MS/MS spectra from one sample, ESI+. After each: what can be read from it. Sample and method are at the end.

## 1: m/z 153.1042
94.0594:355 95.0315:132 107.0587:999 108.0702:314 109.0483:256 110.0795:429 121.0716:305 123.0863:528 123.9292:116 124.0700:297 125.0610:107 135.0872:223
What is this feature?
Ion formula probably C8H13N2O+. A better scan would help confirm this. Much of the strong signal is not assigned to this ion. Retention 5.1 min.

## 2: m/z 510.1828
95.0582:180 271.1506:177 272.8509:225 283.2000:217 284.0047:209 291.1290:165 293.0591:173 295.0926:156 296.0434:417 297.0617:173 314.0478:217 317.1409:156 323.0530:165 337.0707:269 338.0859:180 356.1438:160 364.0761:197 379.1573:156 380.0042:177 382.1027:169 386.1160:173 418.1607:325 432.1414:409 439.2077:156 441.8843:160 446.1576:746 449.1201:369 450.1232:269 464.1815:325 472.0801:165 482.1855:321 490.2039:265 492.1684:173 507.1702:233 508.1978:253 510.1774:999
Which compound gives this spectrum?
Mass differences fit H2O to 492.1684, CO to 482.1855. Retention 6.0 min.

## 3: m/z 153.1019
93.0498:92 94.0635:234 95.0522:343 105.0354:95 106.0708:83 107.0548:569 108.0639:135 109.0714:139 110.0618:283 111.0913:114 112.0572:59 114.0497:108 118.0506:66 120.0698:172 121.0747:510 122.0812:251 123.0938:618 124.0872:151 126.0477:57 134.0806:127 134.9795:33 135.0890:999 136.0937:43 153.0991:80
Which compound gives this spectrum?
C8H13N2O+; most likely C8H12N2O as [M+H]+. No structure assigned. Retention 5.3 min.

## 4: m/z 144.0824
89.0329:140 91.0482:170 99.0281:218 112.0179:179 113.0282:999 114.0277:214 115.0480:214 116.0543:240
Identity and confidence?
Ion formula probably C10H10N+. A better scan would help confirm this. Much of the strong signal is not assigned to this ion. Retention 4.8 min.

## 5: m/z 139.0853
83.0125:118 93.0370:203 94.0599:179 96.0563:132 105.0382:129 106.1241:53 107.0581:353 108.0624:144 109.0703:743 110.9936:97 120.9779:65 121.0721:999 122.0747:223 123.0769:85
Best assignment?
Ion formula probably C7H11N2O+. A better scan would help confirm this. Much of the strong signal is not assigned to this ion. Retention 4.5 min.

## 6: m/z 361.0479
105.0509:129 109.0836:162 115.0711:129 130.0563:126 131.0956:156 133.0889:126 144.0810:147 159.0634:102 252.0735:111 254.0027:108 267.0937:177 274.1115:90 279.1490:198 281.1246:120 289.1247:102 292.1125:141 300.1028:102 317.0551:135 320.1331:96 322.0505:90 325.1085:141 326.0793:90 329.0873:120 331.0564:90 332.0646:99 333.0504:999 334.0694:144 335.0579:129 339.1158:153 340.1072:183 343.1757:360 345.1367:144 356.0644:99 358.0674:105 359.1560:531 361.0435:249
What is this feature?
Mass differences fit CO to 333.0504, CO2 to 317.0551. Retention 5.6 min.

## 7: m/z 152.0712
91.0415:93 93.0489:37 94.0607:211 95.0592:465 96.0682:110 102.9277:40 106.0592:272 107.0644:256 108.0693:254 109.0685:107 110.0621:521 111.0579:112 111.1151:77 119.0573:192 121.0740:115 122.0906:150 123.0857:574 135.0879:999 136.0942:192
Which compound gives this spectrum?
Ion formula probably C8H10NO2+. A better scan would help confirm this. Much of the strong signal is not assigned to this ion. Retention 5.4 min.

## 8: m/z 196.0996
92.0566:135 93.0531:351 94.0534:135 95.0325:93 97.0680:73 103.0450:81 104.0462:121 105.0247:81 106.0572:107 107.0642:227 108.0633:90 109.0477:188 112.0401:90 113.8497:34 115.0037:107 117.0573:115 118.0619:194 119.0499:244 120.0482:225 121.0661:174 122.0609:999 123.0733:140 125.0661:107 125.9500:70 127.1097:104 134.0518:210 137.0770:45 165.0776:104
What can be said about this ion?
Mass differences fit C2H5NO2 to 121.0661. By mass alone: 112.0401 C5H6NO2+, 108.0633 C3H10NO3+, 93.0531 C3H9O3+. Retention 5.2 min.

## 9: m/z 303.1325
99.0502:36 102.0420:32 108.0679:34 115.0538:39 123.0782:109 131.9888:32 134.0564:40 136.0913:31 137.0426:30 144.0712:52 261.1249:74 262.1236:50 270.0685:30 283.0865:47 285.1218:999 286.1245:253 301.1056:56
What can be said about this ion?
Formula candidates: C14H20N2NaO4+ 0.19. Mass differences fit H2O to 285.1218. Retention 5.7 min.

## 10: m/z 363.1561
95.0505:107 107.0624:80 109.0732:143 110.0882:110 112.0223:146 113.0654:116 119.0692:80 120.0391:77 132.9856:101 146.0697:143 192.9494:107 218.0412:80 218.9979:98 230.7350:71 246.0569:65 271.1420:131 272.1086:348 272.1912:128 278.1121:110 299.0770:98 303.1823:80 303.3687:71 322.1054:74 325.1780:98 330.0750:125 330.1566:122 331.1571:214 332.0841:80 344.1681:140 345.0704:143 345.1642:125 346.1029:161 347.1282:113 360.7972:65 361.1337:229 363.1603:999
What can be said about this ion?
By mass alone: 119.0692 C5H11O3+, 95.0505 C6H7O+. Retention 5.0 min.

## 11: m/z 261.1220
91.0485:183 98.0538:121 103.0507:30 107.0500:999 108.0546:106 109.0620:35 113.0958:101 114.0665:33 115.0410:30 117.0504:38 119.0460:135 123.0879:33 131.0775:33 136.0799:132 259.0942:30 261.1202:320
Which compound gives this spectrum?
C14H17N2O3+; most likely C14H16N2O3 as [M+H]+. No structure assigned. (p = 0.70). Retention 5.6 min.
Annotated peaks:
261.1202 precursor
119.0460 C3H7N2O3+ (C11H10 lost)
113.0958 C7H13O+ (C7H4N2O2 lost)
107.0500 C7H7O+ (C7H10N2O2 lost)
91.0485 C2H7N2O2+ (C12H10O lost)
Candidates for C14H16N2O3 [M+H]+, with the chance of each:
cyclo(tyrosyl-prolyl), O=C1NC(Cc2ccc(O)cc2)C(=O)N2CCCC12: 0.19
something else: 0.81

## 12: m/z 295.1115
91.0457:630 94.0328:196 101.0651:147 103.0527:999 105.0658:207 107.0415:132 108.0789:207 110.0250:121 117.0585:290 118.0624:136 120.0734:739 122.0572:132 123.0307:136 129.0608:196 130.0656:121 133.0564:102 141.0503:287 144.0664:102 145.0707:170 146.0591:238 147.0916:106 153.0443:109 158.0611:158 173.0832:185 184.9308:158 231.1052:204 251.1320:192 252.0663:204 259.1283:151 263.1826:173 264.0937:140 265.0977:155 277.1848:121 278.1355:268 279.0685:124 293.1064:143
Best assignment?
Mass differences fit CH2O to 265.0977, C6H10O5 to 133.0564. Retention 5.9 min.

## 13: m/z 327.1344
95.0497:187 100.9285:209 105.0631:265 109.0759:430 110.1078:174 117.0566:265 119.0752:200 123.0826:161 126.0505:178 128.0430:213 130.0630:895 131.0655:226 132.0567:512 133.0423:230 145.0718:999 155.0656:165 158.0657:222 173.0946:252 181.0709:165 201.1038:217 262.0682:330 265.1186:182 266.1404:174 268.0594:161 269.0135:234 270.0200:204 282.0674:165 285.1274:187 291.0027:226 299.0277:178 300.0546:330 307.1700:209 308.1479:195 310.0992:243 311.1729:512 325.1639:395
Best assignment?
Mass differences fit C3H9N to 268.0594. Retention 5.1 min.

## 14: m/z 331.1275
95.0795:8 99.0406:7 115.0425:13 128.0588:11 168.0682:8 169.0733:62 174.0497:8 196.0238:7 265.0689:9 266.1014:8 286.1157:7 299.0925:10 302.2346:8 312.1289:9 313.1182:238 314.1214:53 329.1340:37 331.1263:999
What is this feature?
Formula candidates: C17H19N2O5+ 0.49. Mass differences fit C6H10O5 to 169.0733. Retention 5.9 min.

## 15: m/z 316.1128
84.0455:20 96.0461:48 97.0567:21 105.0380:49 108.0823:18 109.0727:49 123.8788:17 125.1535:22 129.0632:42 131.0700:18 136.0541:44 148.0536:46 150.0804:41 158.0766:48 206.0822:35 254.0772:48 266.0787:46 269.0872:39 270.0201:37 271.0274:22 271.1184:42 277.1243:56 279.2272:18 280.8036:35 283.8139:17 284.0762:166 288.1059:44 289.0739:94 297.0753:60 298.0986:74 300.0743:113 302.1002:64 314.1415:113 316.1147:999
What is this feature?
Mass differences fit H2O to 298.0986. By mass alone: 84.0455 C4H6NO+. Retention 4.7 min.

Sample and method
Organism or sample type: Bacteria (unidentified marine isolate)
Acquired on: micrOTOF-Q II
Preparation in this study: Cultures in A1 liquid medium extracted with ethyl acetate; reverse phase C18 LC-MS on micrOTOF-Q II, electrospray positive mode.
Medium: A1 liquid medium
Insecticidal activity class: C
Extract: ethyl acetate
Material: bacterial culture extract
Method: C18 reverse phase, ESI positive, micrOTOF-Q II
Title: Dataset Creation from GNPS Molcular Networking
Keywords: Marine, Bacteria
